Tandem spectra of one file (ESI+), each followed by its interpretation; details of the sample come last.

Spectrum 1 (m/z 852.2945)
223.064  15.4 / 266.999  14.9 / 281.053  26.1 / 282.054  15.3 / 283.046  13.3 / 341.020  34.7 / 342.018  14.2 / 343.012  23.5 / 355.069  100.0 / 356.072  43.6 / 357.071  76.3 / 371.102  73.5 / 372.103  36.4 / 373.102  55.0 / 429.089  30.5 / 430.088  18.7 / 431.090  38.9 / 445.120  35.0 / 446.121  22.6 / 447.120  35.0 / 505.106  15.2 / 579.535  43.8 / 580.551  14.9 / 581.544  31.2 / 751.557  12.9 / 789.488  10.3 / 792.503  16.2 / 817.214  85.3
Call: No confident match or formula. RT = 372 s

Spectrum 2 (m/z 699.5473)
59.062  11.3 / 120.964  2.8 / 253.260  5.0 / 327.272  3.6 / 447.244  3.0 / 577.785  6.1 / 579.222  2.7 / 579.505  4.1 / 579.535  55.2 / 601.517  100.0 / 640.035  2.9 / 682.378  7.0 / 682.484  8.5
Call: Reads as inorganic or metal-containing ion. (p = 0.80). RT = 387 s

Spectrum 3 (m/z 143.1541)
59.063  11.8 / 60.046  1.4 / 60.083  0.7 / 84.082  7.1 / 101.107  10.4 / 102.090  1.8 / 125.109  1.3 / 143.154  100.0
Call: Likely formula C8H18N2 ([M+H]+, ion C8H19N2+). (p = 0.87). RT = 391 s.
Fragment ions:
  143.154 C8H19N2+ (precursor)
  101.107 C5H13N2+ loss of C3H6
  84.082 C5H10N+ loss of C3H9N
Chance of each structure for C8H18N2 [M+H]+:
  N,N'-di(propan-2-yl)ethene-1,2-diamine, CC(C)NC=CNC(C)C: 6%
  N,N'-di(propan-2-yl)ethanimidamide, CC(=NC(C)C)NC(C)C: 6%
  something else: 88%

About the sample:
Material: lipid standards
Run type: standard
Study: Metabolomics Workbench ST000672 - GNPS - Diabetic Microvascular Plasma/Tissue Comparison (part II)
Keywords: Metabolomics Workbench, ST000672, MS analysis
